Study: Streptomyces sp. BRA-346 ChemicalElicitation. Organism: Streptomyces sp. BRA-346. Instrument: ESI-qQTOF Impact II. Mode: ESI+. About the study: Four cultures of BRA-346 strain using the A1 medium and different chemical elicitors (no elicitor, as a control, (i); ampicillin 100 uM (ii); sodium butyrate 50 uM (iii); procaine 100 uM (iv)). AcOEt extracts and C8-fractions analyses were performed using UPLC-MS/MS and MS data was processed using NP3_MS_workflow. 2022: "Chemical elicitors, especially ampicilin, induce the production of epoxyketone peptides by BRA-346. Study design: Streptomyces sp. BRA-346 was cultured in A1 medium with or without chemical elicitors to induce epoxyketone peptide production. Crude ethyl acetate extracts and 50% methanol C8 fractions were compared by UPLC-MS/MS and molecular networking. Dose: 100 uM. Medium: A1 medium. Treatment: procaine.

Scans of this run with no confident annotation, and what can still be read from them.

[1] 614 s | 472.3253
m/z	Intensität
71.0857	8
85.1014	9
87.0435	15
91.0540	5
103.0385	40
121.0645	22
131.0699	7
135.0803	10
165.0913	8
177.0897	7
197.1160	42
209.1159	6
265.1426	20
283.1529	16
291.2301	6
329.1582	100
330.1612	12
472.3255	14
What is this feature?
Tentatively CCCCCCCCCc1ccc(OCCOCCOCCOCCOCC(=O)O)cc1 or a related isomer (C25H42O7, [M+NH4]+). Confidence 0.52.
Assigned peaks: m/z 71.0857 C5H11+; m/z 85.1014 C6H13+; m/z 87.0435 C4H7O2+; m/z 91.0540 C7H7+; m/z 103.0385 C4H7O3+; m/z 121.0645 C8H9O+; m/z 131.0699 C6H11O3+; m/z 135.0803 C9H11O+; m/z 165.0913 C10H13O2+; m/z 177.0897 C11H13O2+; m/z 197.1160 C11H17O3+; m/z 209.1159 C12H17O3+; m/z 283.1529 C15H23O5+; m/z 291.2301 C19H31O2+; m/z 329.1582 C16H25O7+; m/z 472.3255 C25H46NO7+ (precursor)
Candidates for C25H42O7 [M+NH4]+, with the chance of each: CCCCCCCCCc1ccc(OCCOCCOCCOCCOCC(=O)O)cc1 (0.21); CCC(C)CCC(CC)c1ccc(OCCOCCOCCOCCOCC(=O)O)cc1 (0.09); CCCCCCC(C)(C)c1ccc(OCCOCCOCCOCCOCC(=O)O)cc1 (in silico) (0.05); none of these (0.65)

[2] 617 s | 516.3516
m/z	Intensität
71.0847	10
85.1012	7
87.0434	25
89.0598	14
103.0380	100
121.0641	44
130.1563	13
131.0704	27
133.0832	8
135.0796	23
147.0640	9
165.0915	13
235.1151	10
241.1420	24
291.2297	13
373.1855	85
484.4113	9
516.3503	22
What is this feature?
Tentatively CCCCCCCCCc1ccc(OCCOCCOCCOCCOCCOCC(=O)O)cc1 or a related isomer (C27H46O8, [M+NH4]+). Confidence 0.52.
Assigned peaks: m/z 71.0847 C5H11+; m/z 85.1012 C6H13+; m/z 87.0434 C4H7O2+; m/z 103.0380 C4H7O3+; m/z 121.0641 C8H9O+; m/z 131.0704 C6H11O3+; m/z 135.0796 C9H11O+; m/z 147.0640 C6H11O4+; m/z 165.0915 C10H13O2+; m/z 241.1420 C13H21O4+; m/z 291.2297 C19H31O2+; m/z 373.1855 C18H29O8+; m/z 516.3503 C27H50NO8+ (precursor)
Candidates for C27H46O8 [M+NH4]+, with the chance of each: CCCCCCCCCc1ccc(OCCOCCOCCOCCOCCOCC(=O)O)cc1 (0.42); CCC(C)CCC(CC)c1ccc(OCCOCCOCCOCCOCCOCC(=O)O)cc1 (0.08); none of these (0.50)

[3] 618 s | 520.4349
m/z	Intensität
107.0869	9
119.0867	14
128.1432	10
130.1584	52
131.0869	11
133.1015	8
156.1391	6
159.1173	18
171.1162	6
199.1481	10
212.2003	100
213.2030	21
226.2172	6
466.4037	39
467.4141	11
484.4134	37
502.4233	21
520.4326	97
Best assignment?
Tentatively CCCCCCCCNC(=O)CCC(C)C1CCC2C3C(O)CC4CC(O)CCC4(C)C3CC(O)C12C or a related isomer (C32H57NO4, [M+H]+). Likely class: Steroids and steroid derivatives. Confidence 0.50.
Assigned peaks: m/z 128.1432 C8H18N+; m/z 130.1584 C8H20N+; m/z 133.1015 C10H13+; m/z 159.1173 C12H15+; m/z 171.1162 C13H15+; m/z 199.1481 C15H19+; m/z 212.2003 C13H26NO+; m/z 226.2172 C14H28NO+; m/z 466.4037 C32H52NO+ (3 H2O lost); m/z 467.4141 C32H53NO+•; m/z 484.4134 C32H54NO2+ (2 H2O lost); m/z 502.4233 C32H56NO3+ (H2O lost); m/z 520.4326 C32H58NO4+ (precursor)
Candidates for C32H57NO4 [M+H]+, with the chance of each: CCCCCCCCNC(=O)CCC(C)C1CCC2C3C(O)CC4CC(O)CCC4(C)C3CC(O)C12C (0.28); CCCCCCCCNC(=O)CCC(C)C1CCC2C3C(O)C(O)C4CC(O)CCC4(C)C3CCC12C (in silico) (0.06); CCCCCCCCNC(=O)CCC(C)C1C(O)CC2C3C(O)CC4CC(O)CCC4(C)C3CCC21C (in silico) (0.03); none of these (0.63)

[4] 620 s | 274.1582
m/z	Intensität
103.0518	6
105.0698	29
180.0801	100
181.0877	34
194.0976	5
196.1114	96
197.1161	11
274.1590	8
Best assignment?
Tentatively N-phenyl-2-(1-phenylethyl)aniline, CC(c1ccccc1)c1ccccc1Nc1ccccc1 (C20H19N, [M+H]+). Confidence 0.68.
Assigned peaks: m/z 105.0698 C8H9+; m/z 180.0801 C13H10N+ (C7H10 lost); m/z 181.0877 C13H11N+•; m/z 196.1114 C14H14N+ (C6H6 lost); m/z 274.1590 C20H20N+ (precursor)
Candidates for C20H19N [M+H]+, with the chance of each: N-phenyl-2-(1-phenylethyl)aniline, CC(c1ccccc1)c1ccccc1Nc1ccccc1 (0.68); none of these (0.32)

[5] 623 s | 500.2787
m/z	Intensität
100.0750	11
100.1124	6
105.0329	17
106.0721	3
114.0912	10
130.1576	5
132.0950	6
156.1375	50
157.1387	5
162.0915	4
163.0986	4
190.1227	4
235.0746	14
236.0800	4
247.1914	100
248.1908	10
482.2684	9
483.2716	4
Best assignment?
By mass alone: 130.1576 C8H20N+, 100.1124 C6H14N+.

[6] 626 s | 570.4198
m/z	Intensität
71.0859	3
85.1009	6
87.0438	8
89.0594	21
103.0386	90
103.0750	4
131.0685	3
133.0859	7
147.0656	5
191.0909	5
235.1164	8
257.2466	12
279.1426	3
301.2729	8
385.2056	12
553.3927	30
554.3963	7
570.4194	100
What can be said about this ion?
Tentatively CCCCCCCCCCCCOCCOCCOCCOCCOCCOCCOCCOCC(=O)O or a related isomer (C28H56O10, [M+NH4]+). Likely class: Carboxylic acids and derivatives. Confidence 0.52.
Assigned peaks: m/z 85.1009 C6H13+; m/z 87.0438 C4H7O2+; m/z 89.0594 C4H9O2+; m/z 103.0386 C4H7O3+; m/z 103.0750 C5H11O2+; m/z 133.0859 C6H13O3+; m/z 147.0656 C6H11O4+; m/z 191.0909 C8H15O5+; m/z 235.1164 C10H19O6+; m/z 257.2466 C16H33O2+; m/z 301.2729 C18H37O3+; m/z 385.2056 C16H33O10+; m/z 553.3927 C28H57O10+ (NH3 lost); m/z 570.4194 C28H60NO10+ (precursor)
Candidates for C28H56O10 [M+NH4]+, with the chance of each: CCCCCCCCCCCCOCCOCCOCCOCCOCCOCCOCCOCC(=O)O (0.52); none of these (0.48)

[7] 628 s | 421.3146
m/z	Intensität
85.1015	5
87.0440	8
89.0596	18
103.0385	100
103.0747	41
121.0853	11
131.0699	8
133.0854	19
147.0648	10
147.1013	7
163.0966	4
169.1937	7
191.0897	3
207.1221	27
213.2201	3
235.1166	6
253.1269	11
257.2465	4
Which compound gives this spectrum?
Tentatively 3,6,9,12,15-Pentaoxaheptacosanoicacid, CCCCCCCCCCCCOCCOCCOCCOCCOCC(=O)O or a related isomer (C22H44O7, [M+H]+). Confidence 0.53.
Assigned peaks: m/z 85.1015 C6H13+; m/z 87.0440 C4H7O2+; m/z 89.0596 C4H9O2+; m/z 103.0385 C4H7O3+; m/z 103.0747 C5H11O2+; m/z 121.0853 C5H13O3+; m/z 131.0699 C6H11O3+; m/z 133.0854 C6H13O3+; m/z 147.0648 C6H11O4+; m/z 147.1013 C7H15O3+; m/z 169.1937 C12H25+; m/z 207.1221 C9H19O5+; m/z 235.1166 C10H19O6+; m/z 253.1269 C10H21O7+
Candidates for C22H44O7 [M+H]+, with the chance of each: 3,6,9,12,15-Pentaoxaheptacosanoicacid, CCCCCCCCCCCCOCCOCCOCCOCCOCC(=O)O (0.53); none of these (0.47)

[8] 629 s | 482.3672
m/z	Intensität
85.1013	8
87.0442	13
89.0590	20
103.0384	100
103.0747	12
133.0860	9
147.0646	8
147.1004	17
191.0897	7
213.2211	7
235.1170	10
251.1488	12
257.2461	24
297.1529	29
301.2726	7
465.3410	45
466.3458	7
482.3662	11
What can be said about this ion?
[M+NH4]+ of C24H48O8; probably 3,6,9,12,15,18-Hexaoxatriacontanoic acid, CCCCCCCCCCCCOCCOCCOCCOCCOCCOCC(=O)O or a near isomer. Confidence 0.72.
Assigned peaks: m/z 85.1013 C6H13+; m/z 87.0442 C4H7O2+; m/z 89.0590 C4H9O2+; m/z 103.0384 C4H7O3+; m/z 103.0747 C5H11O2+; m/z 133.0860 C6H13O3+; m/z 147.0646 C6H11O4+; m/z 147.1004 C7H15O3+; m/z 191.0897 C8H15O5+; m/z 213.2211 C14H29O+; m/z 235.1170 C10H19O6+; m/z 251.1488 C11H23O6+; m/z 257.2461 C16H33O2+; m/z 297.1529 C12H25O8+; m/z 301.2726 C18H37O3+; m/z 465.3410 C24H49O8+ (NH3 lost); m/z 482.3662 C24H52NO8+ (precursor)
Candidates for C24H48O8 [M+NH4]+, with the chance of each: 3,6,9,12,15,18-Hexaoxatriacontanoic acid, CCCCCCCCCCCCOCCOCCOCCOCCOCCOCC(=O)O (0.72); none of these (0.28)

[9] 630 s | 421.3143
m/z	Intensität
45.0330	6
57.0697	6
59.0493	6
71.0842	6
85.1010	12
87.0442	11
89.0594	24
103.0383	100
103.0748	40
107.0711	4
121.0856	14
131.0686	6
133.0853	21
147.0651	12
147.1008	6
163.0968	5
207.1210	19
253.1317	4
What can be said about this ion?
Tentatively 3,6,9,12,15-Pentaoxaheptacosanoicacid, CCCCCCCCCCCCOCCOCCOCCOCCOCC(=O)O or a related isomer (C22H44O7, [M+H]+). Confidence 0.53.
Assigned peaks: m/z 45.0330 C2H5O+; m/z 57.0697 C4H9+; m/z 59.0493 C3H7O+; m/z 71.0842 C5H11+; m/z 85.1010 C6H13+; m/z 87.0442 C4H7O2+; m/z 89.0594 C4H9O2+; m/z 103.0383 C4H7O3+; m/z 103.0748 C5H11O2+; m/z 107.0711 C4H11O3+; m/z 121.0856 C5H13O3+; m/z 133.0853 C6H13O3+; m/z 147.0651 C6H11O4+; m/z 147.1008 C7H15O3+; m/z 163.0968 C7H15O4+; m/z 207.1210 C9H19O5+
Candidates for C22H44O7 [M+H]+, with the chance of each: 3,6,9,12,15-Pentaoxaheptacosanoicacid, CCCCCCCCCCCCOCCOCCOCCOCCOCC(=O)O (0.53); none of these (0.47)

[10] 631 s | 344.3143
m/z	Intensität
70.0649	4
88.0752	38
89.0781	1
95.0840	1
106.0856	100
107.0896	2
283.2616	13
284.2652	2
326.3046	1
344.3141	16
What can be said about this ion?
[M+H]+ of C20H41NO3; probably N,N-bis(2-hydroxyethyl)hexadecanamide, CCCCCCCCCCCCCCCC(=O)N(CCO)CCO or a near isomer. Likely class: Fatty Acyls. Confidence 0.78.
Assigned peaks: m/z 88.0752 C4H10NO+; m/z 106.0856 C4H12NO2+; m/z 283.2616 C18H35O2+ (C2H7NO lost); m/z 344.3141 C20H42NO3+ (precursor)
Candidates for C20H41NO3 [M+H]+, with the chance of each: N,N-bis(2-hydroxyethyl)hexadecanamide, CCCCCCCCCCCCCCCC(=O)N(CCO)CCO (0.78); none of these (0.22)

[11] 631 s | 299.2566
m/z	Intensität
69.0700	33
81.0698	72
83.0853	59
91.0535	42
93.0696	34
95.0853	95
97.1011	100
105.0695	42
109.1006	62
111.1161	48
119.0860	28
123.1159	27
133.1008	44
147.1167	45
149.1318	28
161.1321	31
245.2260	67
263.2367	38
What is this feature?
Likely formula C18H34O3 ([M+H]+, ion C18H35O3+). Confidence 0.79.
Assigned peaks: m/z 69.0700 C5H9+; m/z 81.0698 C6H9+; m/z 83.0853 C6H11+; m/z 91.0535 C7H7+; m/z 93.0696 C7H9+; m/z 95.0853 C7H11+; m/z 97.1011 C7H13+; m/z 105.0695 C8H9+; m/z 109.1006 C8H13+; m/z 111.1161 C8H15+; m/z 119.0860 C9H11+; m/z 123.1159 C9H15+; m/z 133.1008 C10H13+; m/z 147.1167 C11H15+; m/z 149.1318 C11H17+; m/z 161.1321 C12H17+; m/z 245.2260 C18H29+ (3 H2O lost); m/z 263.2367 C18H31O+ (2 H2O lost)
Candidates for C18H34O3 [M+H]+, with the chance of each: FA 18:1+1O, CCCCCCCCC1OC1CCCCCCCC(=O)O (0.30); 10-Oxooctadecanoic acid, CCCCCCCCC(=O)CCCCCCCCC(=O)O (0.05); 12-Oxooctadecanoic acid, CCCCCCC(=O)CCCCCCCCCCC(=O)O (0.04); none of these (0.61)

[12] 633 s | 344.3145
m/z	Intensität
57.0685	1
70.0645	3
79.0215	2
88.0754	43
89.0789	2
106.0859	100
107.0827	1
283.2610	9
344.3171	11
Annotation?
[M+H]+ of C20H41NO3; probably N,N-bis(2-hydroxyethyl)hexadecanamide, CCCCCCCCCCCCCCCC(=O)N(CCO)CCO or a near isomer. Confidence 0.78.
Assigned peaks: m/z 88.0754 C4H10NO+; m/z 106.0859 C4H12NO2+; m/z 283.2610 C18H35O2+ (C2H7NO lost); m/z 344.3171 C20H42NO3+ (precursor)
Candidates for C20H41NO3 [M+H]+, with the chance of each: N,N-bis(2-hydroxyethyl)hexadecanamide, CCCCCCCCCCCCCCCC(=O)N(CCO)CCO (0.78); none of these (0.22)

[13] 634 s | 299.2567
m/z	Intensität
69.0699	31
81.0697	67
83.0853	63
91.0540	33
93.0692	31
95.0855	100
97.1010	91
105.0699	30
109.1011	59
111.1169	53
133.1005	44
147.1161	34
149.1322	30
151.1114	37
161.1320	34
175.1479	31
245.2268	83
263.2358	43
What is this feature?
The ion is C18H35O3+. Confidence 1.00.
Assigned peaks: m/z 69.0699 C5H9+; m/z 81.0697 C6H9+; m/z 83.0853 C6H11+; m/z 91.0540 C7H7+; m/z 93.0692 C7H9+; m/z 95.0855 C7H11+; m/z 97.1010 C7H13+; m/z 105.0699 C8H9+; m/z 109.1011 C8H13+; m/z 111.1169 C8H15+; m/z 133.1005 C10H13+; m/z 147.1161 C11H15+; m/z 149.1322 C11H17+; m/z 151.1114 C10H15O+; m/z 161.1320 C12H17+; m/z 245.2268 C18H29+ (3 H2O lost); m/z 263.2358 C18H31O+ (2 H2O lost)

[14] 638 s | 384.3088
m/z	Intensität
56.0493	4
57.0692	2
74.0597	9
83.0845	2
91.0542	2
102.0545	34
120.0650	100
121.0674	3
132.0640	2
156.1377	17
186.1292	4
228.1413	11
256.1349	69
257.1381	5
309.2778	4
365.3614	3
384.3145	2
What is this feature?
By mass alone: 120.0650 C4H10NO3+, 102.0545 C4H8NO2+, 74.0597 C3H8NO+.

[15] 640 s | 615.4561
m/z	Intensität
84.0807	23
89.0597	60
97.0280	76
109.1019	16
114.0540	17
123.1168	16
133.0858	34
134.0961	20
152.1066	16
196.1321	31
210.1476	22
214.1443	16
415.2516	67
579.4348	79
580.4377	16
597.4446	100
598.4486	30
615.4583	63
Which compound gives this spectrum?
Tentative composition C33H63N2O8+. Confidence 0.70.
Assigned peaks: m/z 84.0807 C5H10N+; m/z 97.0280 C5H5O2+; m/z 109.1019 C8H13+; m/z 114.0540 C5H8NO2+; m/z 123.1168 C9H15+; m/z 134.0961 C9H12N+; m/z 152.1066 C9H14NO+; m/z 196.1321 C11H18NO2+; m/z 210.1476 C12H20NO2+; m/z 214.1443 C11H20NO3+; m/z 579.4348 C33H59N2O6+ (2 H2O lost); m/z 597.4446 C33H61N2O7+ (H2O lost); m/z 615.4583 C33H63N2O8+ (precursor)

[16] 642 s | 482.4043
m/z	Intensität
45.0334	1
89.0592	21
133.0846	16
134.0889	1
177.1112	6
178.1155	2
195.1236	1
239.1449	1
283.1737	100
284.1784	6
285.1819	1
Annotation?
Likely formula C25H52O7 ([M+NH4]+, ion C25H56NO7+). Confidence 0.86.
Assigned peaks: m/z 283.1737 C12H27O7+
Candidates for C25H52O7 [M+NH4]+, with the chance of each: CCCCCCCCCCCCCOCCOCCOCCOCCOCCOCCO (0.24); CCCCCCCCCCCC(C)OCCOCCOCCOCCOCCOCCO (in silico) (0.08); none of these (0.68)

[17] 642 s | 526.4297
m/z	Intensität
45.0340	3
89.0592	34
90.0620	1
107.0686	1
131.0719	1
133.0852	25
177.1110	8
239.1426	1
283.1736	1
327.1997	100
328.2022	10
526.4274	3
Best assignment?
Likely formula C27H56O8 ([M+NH4]+, ion C27H60NO8+). Likely class: Organooxygen compounds. Confidence 0.89.
Assigned peaks: m/z 327.1997 C14H31O8+; m/z 526.4274 C27H60NO8+ (precursor)

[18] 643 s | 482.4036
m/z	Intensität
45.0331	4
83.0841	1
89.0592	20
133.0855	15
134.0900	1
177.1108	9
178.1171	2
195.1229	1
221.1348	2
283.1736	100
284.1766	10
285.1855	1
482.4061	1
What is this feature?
Likely formula C25H52O7 ([M+NH4]+, ion C25H56NO7+). Confidence 0.83.
Assigned peaks: m/z 45.0331 C2H5O+; m/z 283.1736 C12H27O7+; m/z 482.4061 C25H56NO7+ (precursor)
Candidates for C25H52O7 [M+NH4]+, with the chance of each: CCCCCCCCCCCCCOCCOCCOCCOCCOCCOCCO (0.12); CCCCCCCCCCCC(C)OCCOCCOCCOCCOCCOCCO (in silico) (0.07); none of these (0.81)

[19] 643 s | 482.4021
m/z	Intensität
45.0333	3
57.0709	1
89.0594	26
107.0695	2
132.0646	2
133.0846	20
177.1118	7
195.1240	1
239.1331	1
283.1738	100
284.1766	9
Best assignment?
Likely formula C25H52O7 ([M+NH4]+, ion C25H56NO7+). Confidence 0.84.
Assigned peaks: m/z 283.1738 C12H27O7+
Candidates for C25H52O7 [M+NH4]+, with the chance of each: CCCCCCCCCCCCCOCCOCCOCCOCCOCCOCCO (0.12); CCCCCCCCCCCC(C)OCCOCCOCCOCCOCCOCCO (in silico) (0.07); none of these (0.81)

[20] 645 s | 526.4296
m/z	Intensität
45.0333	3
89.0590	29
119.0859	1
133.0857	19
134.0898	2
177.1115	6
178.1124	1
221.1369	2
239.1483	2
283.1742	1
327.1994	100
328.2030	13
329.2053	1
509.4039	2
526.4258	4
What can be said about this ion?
Likely formula C27H56O8 ([M+NH4]+, ion C27H60NO8+). Likely class: Organooxygen compounds. Confidence 0.89.
Assigned peaks: m/z 327.1994 C14H31O8+; m/z 526.4258 C27H60NO8+ (precursor)

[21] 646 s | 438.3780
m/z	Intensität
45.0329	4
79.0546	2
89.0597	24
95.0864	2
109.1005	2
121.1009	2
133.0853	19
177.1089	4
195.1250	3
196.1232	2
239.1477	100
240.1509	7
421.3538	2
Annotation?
Likely formula C23H48O6 ([M+NH4]+, ion C23H52NO6+). Likely class: Organooxygen compounds. Confidence 0.87.
Assigned peaks: m/z 45.0329 C2H5O+; m/z 239.1477 C10H23O6+
Candidates for C23H48O6 [M+NH4]+, with the chance of each: 2-[2-[2-[2-(2-tridecoxyethoxy)ethoxy]ethoxy]ethoxy]ethanol, CCCCCCCCCCCCCOCCOCCOCCOCCOCCO (0.13); CCCCCCCCCCCC(C)OCCOCCOCCOCCOCCO (in silico) (0.08); CCCCCCCC(CCCCC)OCCOCCOCCOCCOCCO (0.03); none of these (0.76)

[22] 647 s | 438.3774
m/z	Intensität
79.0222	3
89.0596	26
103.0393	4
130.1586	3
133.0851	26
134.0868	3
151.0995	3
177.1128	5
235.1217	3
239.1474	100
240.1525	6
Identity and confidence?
Likely formula C23H48O6 ([M+NH4]+, ion C23H52NO6+). Confidence 0.88.
Assigned peaks: m/z 239.1474 C10H23O6+
Candidates for C23H48O6 [M+NH4]+, with the chance of each: 2-[2-[2-[2-(2-tridecoxyethoxy)ethoxy]ethoxy]ethoxy]ethanol, CCCCCCCCCCCCCOCCOCCOCCOCCOCCO (0.13); CCCCCCCCCCCC(C)OCCOCCOCCOCCOCCO (in silico) (0.08); CCCCCCCC(CCCCC)OCCOCCOCCOCCOCCO (0.03); none of these (0.76)

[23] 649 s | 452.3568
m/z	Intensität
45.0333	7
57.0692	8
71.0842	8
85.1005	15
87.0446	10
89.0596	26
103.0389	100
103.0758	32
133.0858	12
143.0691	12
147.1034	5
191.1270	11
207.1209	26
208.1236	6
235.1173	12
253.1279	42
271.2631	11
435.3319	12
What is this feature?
Tentatively CCCCCCCCCCCCCOCCOCCOCCOCCOCC(=O)O or a related isomer (C23H46O7, [M+NH4]+). Likely class: Carboxylic acids and derivatives. Confidence 0.55.
Assigned peaks: m/z 45.0333 C2H5O+; m/z 57.0692 C4H9+; m/z 71.0842 C5H11+; m/z 85.1005 C6H13+; m/z 87.0446 C4H7O2+; m/z 89.0596 C4H9O2+; m/z 103.0389 C4H7O3+; m/z 103.0758 C5H11O2+; m/z 133.0858 C6H13O3+; m/z 143.0691 C7H11O3+; m/z 191.1270 C9H19O4+; m/z 207.1209 C9H19O5+; m/z 235.1173 C10H19O6+; m/z 253.1279 C10H21O7+; m/z 271.2631 C17H35O2+; m/z 435.3319 C23H47O7+ (NH3 lost)
Candidates for C23H46O7 [M+NH4]+, with the chance of each: CCCCCCCCCCCCCOCCOCCOCCOCCOCC(=O)O (0.55); none of these (0.45)

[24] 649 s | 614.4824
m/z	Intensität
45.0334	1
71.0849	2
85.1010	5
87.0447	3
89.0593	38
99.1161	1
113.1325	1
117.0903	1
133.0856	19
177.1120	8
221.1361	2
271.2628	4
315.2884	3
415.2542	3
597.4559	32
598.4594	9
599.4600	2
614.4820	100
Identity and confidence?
Tentatively CCCCCCCCCCCCCOCCOCCOCCOCCOCCOCCOCCOCCOCCO or a related isomer (C31H64O10, [M+NH4]+). Confidence 0.51.
Assigned peaks: m/z 71.0849 C5H11+; m/z 85.1010 C6H13+; m/z 87.0447 C4H7O2+; m/z 89.0593 C4H9O2+; m/z 133.0856 C6H13O3+; m/z 177.1120 C8H17O4+; m/z 221.1361 C10H21O5+; m/z 271.2628 C17H35O2+; m/z 315.2884 C19H39O3+; m/z 415.2542 C18H39O10+; m/z 597.4559 C31H65O10+ (NH3 lost); m/z 614.4820 C31H68NO10+ (precursor)
Candidates for C31H64O10 [M+NH4]+, with the chance of each: CCCCCCCCCCCCCOCCOCCOCCOCCOCCOCCOCCOCCOCCO (0.37); CC(C)CCCCCCCCCCOCCOCCOCCOCCOCCOCCOCCOCCOCCO (0.06); CCCCCCCCCCC(C)COCCOCCOCCOCCOCCOCCOCCOCCOCCO (0.04); none of these (0.53)

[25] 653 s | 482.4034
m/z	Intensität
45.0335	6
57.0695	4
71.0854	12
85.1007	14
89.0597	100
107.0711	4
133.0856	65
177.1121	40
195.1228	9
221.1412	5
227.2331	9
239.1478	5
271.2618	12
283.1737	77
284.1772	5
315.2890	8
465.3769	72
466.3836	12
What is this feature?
Likely formula C25H52O7 ([M+NH4]+, ion C25H56NO7+). Confidence 0.88.
Assigned peaks: m/z 45.0335 C2H5O+; m/z 57.0695 C4H9+; m/z 71.0854 C5H11+; m/z 85.1007 C6H13+; m/z 107.0711 C4H11O3+; m/z 195.1228 C8H19O5+; m/z 239.1478 C10H23O6+; m/z 283.1737 C12H27O7+; m/z 465.3769 C25H53O7+ (NH3 lost)
Candidates for C25H52O7 [M+NH4]+, with the chance of each: CCCCCCCCCCCCCOCCOCCOCCOCCOCCOCCO (0.33); CC(C)CCCCCCCCCCOCCOCCOCCOCCOCCOCCO (0.15); none of these (0.52)
